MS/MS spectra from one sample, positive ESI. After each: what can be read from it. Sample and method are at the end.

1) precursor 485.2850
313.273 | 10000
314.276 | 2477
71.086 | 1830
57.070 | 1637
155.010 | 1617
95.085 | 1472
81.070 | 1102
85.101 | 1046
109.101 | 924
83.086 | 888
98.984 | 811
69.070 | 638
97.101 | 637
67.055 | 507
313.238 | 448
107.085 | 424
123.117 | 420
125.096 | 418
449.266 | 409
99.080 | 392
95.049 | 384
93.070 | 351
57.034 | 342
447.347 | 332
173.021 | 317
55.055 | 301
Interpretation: Tentatively the lipid LPG 16:0 (C22H45O9P, [M+H]+). Retention 5.5 min.
Peak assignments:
- 449.266 C22H42O7P+ loss of 2 H2O
- 313.273 C19H37O3+
- 313.238 C18H33O4+
- 155.010 C3H8O5P+
- 123.117 C9H15+
- 109.101 C8H13+
- 107.085 C8H11+
- 98.984 H4O4P+
- 97.101 C7H13+
- 95.085 C7H11+
- 85.101 C6H13+
- 83.086 C6H11+
- 81.070 C6H9+
- 71.086 C5H11+
- 69.070 C5H9+
- 67.055 C5H7+
- 57.070 C4H9+

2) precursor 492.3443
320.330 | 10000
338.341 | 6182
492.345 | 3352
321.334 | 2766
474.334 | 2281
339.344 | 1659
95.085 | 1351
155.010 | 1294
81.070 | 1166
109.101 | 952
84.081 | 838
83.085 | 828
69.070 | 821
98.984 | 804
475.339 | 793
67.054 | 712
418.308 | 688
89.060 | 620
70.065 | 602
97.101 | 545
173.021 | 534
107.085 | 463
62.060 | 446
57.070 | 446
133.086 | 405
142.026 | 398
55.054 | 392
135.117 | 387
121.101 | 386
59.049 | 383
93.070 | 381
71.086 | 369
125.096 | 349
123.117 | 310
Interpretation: Probably LPE O-20:2, C25H50NO6P, as [M+H]+. Retention 5.4 min.
Peak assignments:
- 492.345 C25H51NO6P+ (precursor)
- 474.334 C25H49NO5P+ loss of H2O
- 418.308 C22H45NO4P+ loss of C3H6O2
- 338.341 C22H44NO+
- 320.330 C22H42N+
- 173.021 C3H10O6P+
- 155.010 C3H8O5P+
- 109.101 C8H13+
- 107.085 C8H11+
- 98.984 H4O4P+
- 97.101 C7H13+
- 95.085 C7H11+
- 84.081 C5H10N+
- 83.085 C6H11+
- 81.070 C6H9+
- 70.065 C4H8N+
- 69.070 C5H9+
- 67.054 C5H7+
- 62.060 C2H8NO+
- 57.070 C4H9+

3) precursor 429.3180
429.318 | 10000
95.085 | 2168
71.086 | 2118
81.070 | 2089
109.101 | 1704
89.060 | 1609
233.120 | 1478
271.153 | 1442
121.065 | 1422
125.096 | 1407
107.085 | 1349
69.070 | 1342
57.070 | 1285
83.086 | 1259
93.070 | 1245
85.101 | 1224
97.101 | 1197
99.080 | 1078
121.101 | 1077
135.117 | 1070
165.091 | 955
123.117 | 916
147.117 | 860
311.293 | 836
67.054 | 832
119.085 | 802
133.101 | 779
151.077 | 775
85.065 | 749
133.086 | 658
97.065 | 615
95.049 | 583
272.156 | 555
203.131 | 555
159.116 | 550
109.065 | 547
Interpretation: Tentatively Laureth-5, CCCCCCCCCCCCOCCOCCOCCOCCOCCO or a related isomer (C22H46O6, [M+Na]+). Another ion of the same compound would help confirm this. Retention 5.5 min.
Peak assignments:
- 429.318 C22H46NaO6+ (precursor)
- 311.293 C20H39O2+
- 271.153 C12H24NaO5+
- 165.091 C10H13O2+
- 159.116 C12H15+
- 147.117 C11H15+
- 135.117 C10H15+
- 133.101 C10H13+
- 123.117 C9H15+
- 121.065 C8H9O+
- 119.085 C9H11+
- 109.101 C8H13+
- 109.065 C7H9O+
- 107.085 C8H11+
- 99.080 C6H11O+
- 97.101 C7H13+
- 97.065 C6H9O+
- 95.085 C7H11+
- 95.049 C6H7O+
- 93.070 C7H9+
- 85.101 C6H13+
- 85.065 C5H9O+
- 83.086 C6H11+
- 81.070 C6H9+
- 71.086 C5H11+
- 69.070 C5H9+
- 67.054 C5H7+
- 57.070 C4H9+

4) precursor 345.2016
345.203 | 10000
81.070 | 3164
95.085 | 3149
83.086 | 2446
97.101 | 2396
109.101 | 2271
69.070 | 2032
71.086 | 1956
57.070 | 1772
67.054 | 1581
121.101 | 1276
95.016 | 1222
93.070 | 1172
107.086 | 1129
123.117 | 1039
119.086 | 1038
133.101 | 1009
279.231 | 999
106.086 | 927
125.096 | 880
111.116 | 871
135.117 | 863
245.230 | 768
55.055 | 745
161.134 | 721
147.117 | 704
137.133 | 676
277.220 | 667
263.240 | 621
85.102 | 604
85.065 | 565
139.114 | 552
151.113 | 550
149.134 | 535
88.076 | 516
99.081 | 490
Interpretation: Best ion formula, uncertain: C19H30NaO4+. Retention 5.4 min.
Peak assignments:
- 345.203 C19H30NaO4+ (precursor)
- 147.117 C11H15+
- 137.133 C10H17+
- 135.117 C10H15+
- 133.101 C10H13+
- 123.117 C9H15+
- 119.086 C9H11+
- 111.116 C8H15+
- 109.101 C8H13+
- 107.086 C8H11+
- 99.081 C6H11O+
- 97.101 C7H13+
- 95.085 C7H11+
- 93.070 C7H9+
- 85.102 C6H13+
- 85.065 C5H9O+
- 83.086 C6H11+
- 81.070 C6H9+
- 71.086 C5H11+
- 69.070 C5H9+
- 67.054 C5H7+
- 57.070 C4H9+
- 55.055 C4H7+

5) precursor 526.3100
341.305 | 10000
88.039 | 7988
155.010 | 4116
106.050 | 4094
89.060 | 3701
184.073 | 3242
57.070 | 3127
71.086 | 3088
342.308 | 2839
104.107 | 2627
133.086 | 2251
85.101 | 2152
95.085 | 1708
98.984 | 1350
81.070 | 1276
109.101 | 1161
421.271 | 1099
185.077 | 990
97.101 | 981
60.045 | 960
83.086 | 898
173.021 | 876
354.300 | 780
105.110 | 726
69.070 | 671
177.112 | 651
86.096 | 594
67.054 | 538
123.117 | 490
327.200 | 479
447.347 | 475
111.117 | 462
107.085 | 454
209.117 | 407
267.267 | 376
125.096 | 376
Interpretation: Tentatively the lipid LPS 18:0 (C24H48NO9P, [M+H]+). A better scan would help confirm this. Retention 5.5 min.
Peak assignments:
- 421.271 C21H42O6P+
- 354.300 C21H40NO3+
- 341.305 C21H41O3+
- 209.117 C12H17O3+
- 184.073 C5H15NO4P+
- 177.112 C8H17O4+
- 173.021 C3H10O6P+
- 155.010 C3H8O5P+
- 133.086 C6H13O3+
- 123.117 C9H15+
- 111.117 C8H15+
- 109.101 C8H13+
- 107.085 C8H11+
- 106.050 C3H8NO3+
- 104.107 C5H14NO+
- 98.984 H4O4P+
- 97.101 C7H13+
- 95.085 C7H11+
- 89.060 C4H9O2+
- 88.039 C3H6NO2+
- 86.096 C5H12N+
- 85.101 C6H13+
- 83.086 C6H11+
- 81.070 C6H9+
- 71.086 C5H11+
- 69.070 C5H9+
- 67.054 C5H7+
- 60.045 C2H6NO+
- 57.070 C4H9+

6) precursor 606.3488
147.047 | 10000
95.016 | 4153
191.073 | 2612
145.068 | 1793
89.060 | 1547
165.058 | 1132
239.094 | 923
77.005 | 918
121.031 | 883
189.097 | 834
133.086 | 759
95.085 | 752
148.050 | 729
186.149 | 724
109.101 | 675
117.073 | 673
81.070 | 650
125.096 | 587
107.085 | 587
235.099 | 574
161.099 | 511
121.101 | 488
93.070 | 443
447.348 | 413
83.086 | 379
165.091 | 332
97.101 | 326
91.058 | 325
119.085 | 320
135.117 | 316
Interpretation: Small ions: 109.101 C8H13+, 107.085 C8H11+, 95.085 C7H11+, 89.060 C4H9O2+, 81.070 C6H9+. Retention 5.5 min.

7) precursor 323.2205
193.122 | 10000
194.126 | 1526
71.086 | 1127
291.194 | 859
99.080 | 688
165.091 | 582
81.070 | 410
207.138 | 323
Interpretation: Ion C19H31O4+, likely [M+H]+ of C19H30O4; structure open. Retention 5.4 min.
Peak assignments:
- 291.194 C18H27O3+ loss of CH4O
- 193.122 C12H17O2+
- 165.091 C10H13O2+
- 99.080 C6H11O+
- 81.070 C6H9+
- 71.086 C5H11+

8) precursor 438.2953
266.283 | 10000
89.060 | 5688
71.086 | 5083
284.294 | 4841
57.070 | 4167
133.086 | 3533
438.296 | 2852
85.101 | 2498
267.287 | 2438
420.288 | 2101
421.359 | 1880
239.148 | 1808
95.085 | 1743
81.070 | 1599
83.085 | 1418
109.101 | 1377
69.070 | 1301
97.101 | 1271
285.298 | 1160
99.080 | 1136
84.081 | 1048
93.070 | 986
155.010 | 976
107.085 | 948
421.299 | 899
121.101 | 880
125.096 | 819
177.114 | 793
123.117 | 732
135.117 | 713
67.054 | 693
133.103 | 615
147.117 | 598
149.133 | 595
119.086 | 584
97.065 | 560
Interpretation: Best ion formula, uncertain: C21H45NO6P+. A better scan would help confirm this. Retention 5.4 min.
Peak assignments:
- 438.296 C21H45NO6P+ (precursor)
- 420.288 C21H43NO5P+ loss of H2O
- 284.294 C18H38NO+
- 266.283 C18H36N+
- 155.010 C3H8O5P+
- 149.133 C11H17+
- 147.117 C11H15+
- 135.117 C10H15+
- 123.117 C9H15+
- 119.086 C9H11+
- 109.101 C8H13+
- 107.085 C8H11+
- 99.080 C6H11O+
- 97.101 C7H13+
- 97.065 C6H9O+
- 95.085 C7H11+
- 93.070 C7H9+
- 85.101 C6H13+
- 84.081 C5H10N+
- 83.085 C6H11+
- 81.070 C6H9+
- 71.086 C5H11+
- 69.070 C5H9+
- 67.054 C5H7+
- 57.070 C4H9+

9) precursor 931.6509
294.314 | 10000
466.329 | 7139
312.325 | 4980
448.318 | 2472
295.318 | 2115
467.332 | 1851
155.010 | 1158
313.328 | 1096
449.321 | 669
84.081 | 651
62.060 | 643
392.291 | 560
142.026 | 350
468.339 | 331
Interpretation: Best ion formula, uncertain: C46H97N2O12P2+. Retention 5.4 min.
Peak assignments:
- 392.291 C20H43NO4P+
- 312.325 C20H42NO+
- 294.314 C20H40N+
- 155.010 C3H8O5P+
- 84.081 C5H10N+
- 62.060 C2H8NO+

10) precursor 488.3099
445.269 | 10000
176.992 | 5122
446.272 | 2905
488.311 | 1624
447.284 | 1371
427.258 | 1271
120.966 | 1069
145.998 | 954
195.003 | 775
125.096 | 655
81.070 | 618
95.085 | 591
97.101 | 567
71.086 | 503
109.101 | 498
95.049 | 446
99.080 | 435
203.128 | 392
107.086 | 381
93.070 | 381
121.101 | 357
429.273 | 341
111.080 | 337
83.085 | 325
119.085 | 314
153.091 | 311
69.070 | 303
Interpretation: Tentatively the lipid LPE O-18:1 (C23H48NO6P, [M+Na]+). Retention 5.4 min.
Peak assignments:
- 488.311 C23H48NNaO6P+ (precursor)
- 445.269 C21H43NaO6P+ loss of C2H5N
- 427.258 C21H41NaO5P+ loss of C2H7NO
- 195.003 C3H9NaO6P+
- 176.992 C3H7NaO5P+
- 145.998 C2H6NNaO3P+
- 109.101 C8H13+
- 99.080 C6H11O+
- 97.101 C7H13+
- 95.085 C7H11+
- 95.049 C6H7O+
- 81.070 C6H9+
- 71.086 C5H11+

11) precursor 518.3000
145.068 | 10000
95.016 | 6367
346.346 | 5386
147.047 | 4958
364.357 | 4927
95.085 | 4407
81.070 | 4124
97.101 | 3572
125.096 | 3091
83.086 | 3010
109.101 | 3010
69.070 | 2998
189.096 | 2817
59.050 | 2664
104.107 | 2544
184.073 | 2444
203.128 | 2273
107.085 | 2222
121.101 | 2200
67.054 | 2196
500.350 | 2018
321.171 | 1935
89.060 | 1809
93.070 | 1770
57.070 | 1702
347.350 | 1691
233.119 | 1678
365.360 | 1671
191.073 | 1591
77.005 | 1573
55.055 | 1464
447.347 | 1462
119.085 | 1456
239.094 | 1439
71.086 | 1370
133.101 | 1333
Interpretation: Small ions: 133.101 C10H13+, 119.085 C9H11+, 109.101 C8H13+, 107.085 C8H11+, 104.107 C5H14NO+, 97.101 C7H13+, 95.085 C7H11+, 93.070 C7H9+, 89.060 C4H9O2+, 83.086 C6H11+, 81.070 C6H9+, 71.086 C5H11+, 69.070 C5H9+, 67.054 C5H7+, 59.050 C3H7O+, 57.070 C4H9+, 55.055 C4H7+. Retention 5.5 min.

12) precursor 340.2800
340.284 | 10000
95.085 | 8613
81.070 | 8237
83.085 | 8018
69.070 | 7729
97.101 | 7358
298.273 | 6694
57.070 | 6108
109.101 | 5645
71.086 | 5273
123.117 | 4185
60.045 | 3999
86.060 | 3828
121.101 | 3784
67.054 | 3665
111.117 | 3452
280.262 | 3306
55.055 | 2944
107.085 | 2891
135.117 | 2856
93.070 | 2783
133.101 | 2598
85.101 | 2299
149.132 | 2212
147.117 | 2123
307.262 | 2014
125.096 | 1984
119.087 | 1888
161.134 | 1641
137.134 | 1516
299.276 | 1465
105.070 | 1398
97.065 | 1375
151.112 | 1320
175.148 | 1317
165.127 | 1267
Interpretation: Small ions: 149.132 C11H17+, 135.117 C10H15+, 133.101 C10H13+, 123.117 C9H15+, 111.117 C8H15+, 109.101 C8H13+, 107.085 C8H11+, 105.070 C8H9+, 97.101 C7H13+, 95.085 C7H11+, 93.070 C7H9+, 86.060 C4H8NO+, 85.101 C6H13+, 83.085 C6H11+, 81.070 C6H9+, 71.086 C5H11+, 69.070 C5H9+, 67.054 C5H7+, 60.045 C2H6NO+, 57.070 C4H9+, 55.055 C4H7+. Retention 5.5 min.

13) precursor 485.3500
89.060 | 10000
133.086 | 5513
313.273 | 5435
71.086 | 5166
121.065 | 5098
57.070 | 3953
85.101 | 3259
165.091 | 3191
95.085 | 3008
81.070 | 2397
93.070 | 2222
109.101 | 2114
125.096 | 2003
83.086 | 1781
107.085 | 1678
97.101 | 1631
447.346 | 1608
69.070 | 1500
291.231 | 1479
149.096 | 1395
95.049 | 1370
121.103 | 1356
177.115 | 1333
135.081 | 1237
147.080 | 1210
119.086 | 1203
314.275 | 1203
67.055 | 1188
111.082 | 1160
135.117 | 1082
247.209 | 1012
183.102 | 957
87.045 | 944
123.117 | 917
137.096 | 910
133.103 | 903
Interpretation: Tentatively CCCCCCCCCc1ccc(OCCOCCOCCOCCOCCOCCO)cc1 or a related isomer (C27H48O7, [M+H]+). Retention 5.4 min.
Ranked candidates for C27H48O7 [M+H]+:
- 0.37 CCCCCCCCCc1ccc(OCCOCCOCCOCCOCCOCCO)cc1
- 0.05 CCCCCCCCCc1ccccc1OCCOCCOCCOCCOCCOCCO
- 0.04 CCCCCCC(C)(C)c1ccc(OCCOCCOCCOCCOCCOCCO)cc1
- 0.54 something else
Peak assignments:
- 313.273 C19H37O3+
- 291.231 C19H31O2+
- 183.102 C10H15O3+
- 165.091 C10H13O2+
- 147.080 C10H11O+
- 137.096 C9H13O+
- 135.117 C10H15+
- 135.081 C9H11O+
- 123.117 C9H15+
- 121.065 C8H9O+
- 119.086 C9H11+
- 111.082 C7H11O+
- 109.101 C8H13+
- 107.085 C8H11+
- 97.101 C7H13+
- 95.085 C7H11+
- 95.049 C6H7O+
- 93.070 C7H9+
- 87.045 C4H7O2+
- 85.101 C6H13+
- 83.086 C6H11+
- 81.070 C6H9+
- 71.086 C5H11+
- 69.070 C5H9+
- 67.055 C5H7+
- 57.070 C4H9+

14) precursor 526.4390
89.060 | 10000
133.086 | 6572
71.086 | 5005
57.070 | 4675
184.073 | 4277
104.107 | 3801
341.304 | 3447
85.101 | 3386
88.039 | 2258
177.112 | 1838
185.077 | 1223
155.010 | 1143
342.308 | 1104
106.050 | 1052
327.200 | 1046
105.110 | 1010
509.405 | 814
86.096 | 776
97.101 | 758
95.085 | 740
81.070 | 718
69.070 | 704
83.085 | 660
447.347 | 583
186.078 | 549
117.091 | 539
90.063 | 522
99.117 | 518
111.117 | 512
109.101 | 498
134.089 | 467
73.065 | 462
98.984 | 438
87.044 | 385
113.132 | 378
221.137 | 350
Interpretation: Small ions: 111.117 C8H15+, 106.050 C3H8NO3+, 104.107 C5H14NO+, 99.117 C7H15+, 97.101 C7H13+, 95.085 C7H11+, 89.060 C4H9O2+, 88.039 C3H6NO2+, 86.096 C5H12N+, 85.101 C6H13+, 83.085 C6H11+, 81.070 C6H9+, 71.086 C5H11+, 69.070 C5H9+, 57.070 C4H9+. Retention 5.4 min.

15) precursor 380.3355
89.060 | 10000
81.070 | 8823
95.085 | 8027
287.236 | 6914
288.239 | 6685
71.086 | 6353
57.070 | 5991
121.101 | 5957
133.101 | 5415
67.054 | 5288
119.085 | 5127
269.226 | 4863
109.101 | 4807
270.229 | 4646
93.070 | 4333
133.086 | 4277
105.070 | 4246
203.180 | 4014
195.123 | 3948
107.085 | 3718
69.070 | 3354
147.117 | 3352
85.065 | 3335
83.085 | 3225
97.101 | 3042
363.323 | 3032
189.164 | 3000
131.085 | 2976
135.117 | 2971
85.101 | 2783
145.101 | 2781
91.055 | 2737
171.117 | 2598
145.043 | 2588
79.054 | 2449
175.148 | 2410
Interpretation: Likely 3,6,9,12-Tetraoxatetracosan-1-ol, CCCCCCCCCCCCOCCOCCOCCOCCO or a close isomer (C20H42O5, [M+NH4]+). Class: Organooxygen compounds. A better scan would help confirm this. Retention 5.5 min.
Ranked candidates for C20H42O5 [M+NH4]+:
- 0.77 3,6,9,12-Tetraoxatetracosan-1-ol, CCCCCCCCCCCCOCCOCCOCCOCCO
- 0.05 2-[2-[2-[2-(3-methylundecoxy)ethoxy]ethoxy]ethoxy]ethanol, CCCCCCCCC(C)CCOCCOCCOCCOCCO
- 0.18 something else
Peak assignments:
- 203.180 C15H23+
- 195.123 C8H19O5+
- 189.164 C14H21+
- 175.148 C13H19+
- 147.117 C11H15+
- 145.101 C11H13+
- 135.117 C10H15+
- 133.101 C10H13+
- 131.085 C10H11+
- 119.085 C9H11+
- 109.101 C8H13+
- 107.085 C8H11+
- 105.070 C8H9+
- 97.101 C7H13+
- 95.085 C7H11+
- 93.070 C7H9+
- 91.055 C7H7+
- 85.101 C6H13+
- 85.065 C5H9O+
- 83.085 C6H11+
- 81.070 C6H9+
- 79.054 C6H7+
- 71.086 C5H11+
- 69.070 C5H9+
- 67.054 C5H7+
- 57.070 C4H9+

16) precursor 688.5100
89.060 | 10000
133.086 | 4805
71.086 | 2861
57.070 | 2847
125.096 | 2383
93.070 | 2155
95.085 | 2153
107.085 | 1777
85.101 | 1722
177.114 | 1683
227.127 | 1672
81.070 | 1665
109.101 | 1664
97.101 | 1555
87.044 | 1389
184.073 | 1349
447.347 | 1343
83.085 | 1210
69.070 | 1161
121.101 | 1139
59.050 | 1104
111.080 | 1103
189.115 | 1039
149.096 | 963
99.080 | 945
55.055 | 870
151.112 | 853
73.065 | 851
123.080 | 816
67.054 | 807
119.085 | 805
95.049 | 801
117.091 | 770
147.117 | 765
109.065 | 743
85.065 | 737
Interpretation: Small ions: 147.117 C11H15+, 119.085 C9H11+, 109.101 C8H13+, 107.085 C8H11+, 97.101 C7H13+, 95.085 C7H11+, 93.070 C7H9+, 89.060 C4H9O2+, 87.044 C4H7O2+, 85.101 C6H13+, 83.085 C6H11+, 81.070 C6H9+, 71.086 C5H11+, 69.070 C5H9+, 67.054 C5H7+, 59.050 C3H7O+, 57.070 C4H9+, 55.055 C4H7+. Retention 5.4 min.

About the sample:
Source: Homo sapiens
Acquired on: Q Exactive
Preparation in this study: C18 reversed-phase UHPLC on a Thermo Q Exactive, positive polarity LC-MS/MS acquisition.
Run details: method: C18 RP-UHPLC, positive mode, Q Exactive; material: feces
Study: ONR HumanStudy
